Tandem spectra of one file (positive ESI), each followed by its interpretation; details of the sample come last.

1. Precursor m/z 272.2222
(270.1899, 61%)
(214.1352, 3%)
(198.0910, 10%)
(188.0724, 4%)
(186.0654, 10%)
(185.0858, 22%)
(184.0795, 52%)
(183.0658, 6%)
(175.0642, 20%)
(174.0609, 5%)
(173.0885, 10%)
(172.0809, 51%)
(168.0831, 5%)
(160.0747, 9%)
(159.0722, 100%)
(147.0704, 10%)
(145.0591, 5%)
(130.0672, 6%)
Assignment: Best ion formula, uncertain: C15H30NO3+. A better scan would help confirm this. Retention time: 4.5 min.

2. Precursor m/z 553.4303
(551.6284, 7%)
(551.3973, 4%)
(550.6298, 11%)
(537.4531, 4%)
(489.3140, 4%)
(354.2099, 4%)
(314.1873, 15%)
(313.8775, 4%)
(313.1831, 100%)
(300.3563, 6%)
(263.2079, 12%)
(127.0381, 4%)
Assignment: Best ion formula, uncertain: C34H58NaO4+. A better scan would help confirm this. Some main peaks are unassigned, so the spectrum may be mixed. Retention time: 7.6 min.

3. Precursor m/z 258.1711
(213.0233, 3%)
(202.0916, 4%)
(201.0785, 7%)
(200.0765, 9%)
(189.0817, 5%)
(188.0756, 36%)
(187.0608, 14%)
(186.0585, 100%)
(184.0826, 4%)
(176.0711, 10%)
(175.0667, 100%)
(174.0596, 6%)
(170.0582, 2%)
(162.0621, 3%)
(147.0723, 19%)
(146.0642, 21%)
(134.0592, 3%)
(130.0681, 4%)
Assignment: Best ion formula, uncertain: C13H24NO4+. The call may need more than this one scan. Some main peaks are unassigned, so the spectrum may be mixed. Retention time: 4.2 min.

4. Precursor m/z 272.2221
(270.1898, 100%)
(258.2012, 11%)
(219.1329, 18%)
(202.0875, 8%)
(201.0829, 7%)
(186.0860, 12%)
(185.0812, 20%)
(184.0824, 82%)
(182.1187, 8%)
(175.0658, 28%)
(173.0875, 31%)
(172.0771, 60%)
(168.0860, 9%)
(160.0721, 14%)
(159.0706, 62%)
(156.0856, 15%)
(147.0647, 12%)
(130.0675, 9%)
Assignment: Best ion formula, uncertain: C15H30NO3+. A better scan would help confirm this. Some main peaks are unassigned, so the spectrum may be mixed. Retention time: 7.1 min.

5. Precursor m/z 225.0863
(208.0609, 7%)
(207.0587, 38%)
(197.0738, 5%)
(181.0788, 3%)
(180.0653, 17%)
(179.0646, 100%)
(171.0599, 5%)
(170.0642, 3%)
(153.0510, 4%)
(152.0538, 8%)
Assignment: Best ion formula, uncertain: C13H10N3O+. What was isolated is the M+1 isotope of that ion. Retention time: 3.3 min.

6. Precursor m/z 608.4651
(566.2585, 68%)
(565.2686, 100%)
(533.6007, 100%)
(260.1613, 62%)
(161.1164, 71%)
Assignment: Best ion formula, uncertain: C32H67NO7P+. Retention time: 7.9 min.

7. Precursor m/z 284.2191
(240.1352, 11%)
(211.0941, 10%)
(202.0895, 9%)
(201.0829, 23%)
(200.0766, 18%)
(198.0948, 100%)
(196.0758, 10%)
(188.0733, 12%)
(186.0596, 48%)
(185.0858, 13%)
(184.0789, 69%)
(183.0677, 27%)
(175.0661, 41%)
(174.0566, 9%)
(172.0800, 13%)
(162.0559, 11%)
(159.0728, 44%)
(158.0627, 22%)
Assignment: Reads as calcium adduct ion (CaC14H32N2O+). (p = 0.91). Retention time: 4.2 min.

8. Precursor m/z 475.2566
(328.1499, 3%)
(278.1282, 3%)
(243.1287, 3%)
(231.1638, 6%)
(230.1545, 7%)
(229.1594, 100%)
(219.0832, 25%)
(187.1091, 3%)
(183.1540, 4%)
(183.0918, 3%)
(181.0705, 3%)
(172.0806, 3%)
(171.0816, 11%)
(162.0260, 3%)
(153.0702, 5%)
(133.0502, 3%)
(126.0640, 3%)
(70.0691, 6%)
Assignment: Likely formula C24H34N4O6 ([M+H]+, ion C24H35N4O6+). Likely class: Polypeptides. A better scan would help confirm this. (p = 0.87). Retention time: 2.4 min.
Peaks:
- 153.0702 C12H9+
- 171.0816 C12H11O+
- 229.1594 C16H21O+
- 230.1545 C15H20NO+
Chance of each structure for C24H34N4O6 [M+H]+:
- 15% CC(C)C(N)C(=O)N1CCCC1C(=O)NC(Cc1ccc(O)cc1)C(=O)N1CCCC1C(=O)O (in silico)
- 85% none of these

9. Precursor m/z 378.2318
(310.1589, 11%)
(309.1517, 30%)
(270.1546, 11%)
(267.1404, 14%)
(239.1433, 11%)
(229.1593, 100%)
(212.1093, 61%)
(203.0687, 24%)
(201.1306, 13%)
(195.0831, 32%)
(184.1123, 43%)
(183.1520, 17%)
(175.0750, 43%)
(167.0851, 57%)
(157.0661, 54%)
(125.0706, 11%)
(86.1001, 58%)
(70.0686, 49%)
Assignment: Best ion formula, uncertain: C18H36NO5S+. The call may need more than this one scan. (p = 0.54). Retention time: 2.5 min.
Peaks:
- 157.0661 C11H9O+
- 167.0851 C13H11+
- 175.0750 C11H11O2+
- 184.1123 C13H14N+
- 195.0831 C11H15OS+
- 201.1306 C11H21OS+
- 267.1404 C15H23O2S+

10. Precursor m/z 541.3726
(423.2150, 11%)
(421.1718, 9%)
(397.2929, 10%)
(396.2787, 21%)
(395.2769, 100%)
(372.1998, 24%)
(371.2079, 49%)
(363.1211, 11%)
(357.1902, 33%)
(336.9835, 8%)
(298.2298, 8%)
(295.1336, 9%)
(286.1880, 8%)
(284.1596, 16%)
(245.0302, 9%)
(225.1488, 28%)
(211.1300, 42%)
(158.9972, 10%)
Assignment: Best ion formula, uncertain: C30H53O8+. This ion alone may not settle the call. (p = 0.64). Retention time: 5.4 min.
Peaks:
- 225.1488 C13H21O3+
- 245.0302 C9H9O8+
- 295.1336 C19H19O3+
- 357.1902 C18H29O7+
- 371.2079 C19H31O7+
- 395.2769 C23H39O5+
- 397.2929 C23H41O5+

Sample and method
Source: Pseudomonas aeruginosa
Mass spectrometer: microTOF LC
Study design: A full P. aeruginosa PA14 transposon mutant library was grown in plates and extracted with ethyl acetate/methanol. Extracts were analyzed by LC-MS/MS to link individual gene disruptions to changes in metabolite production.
Extract: ethyl acetate/methanol
Genotype: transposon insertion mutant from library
Strain: PA14
Dataset: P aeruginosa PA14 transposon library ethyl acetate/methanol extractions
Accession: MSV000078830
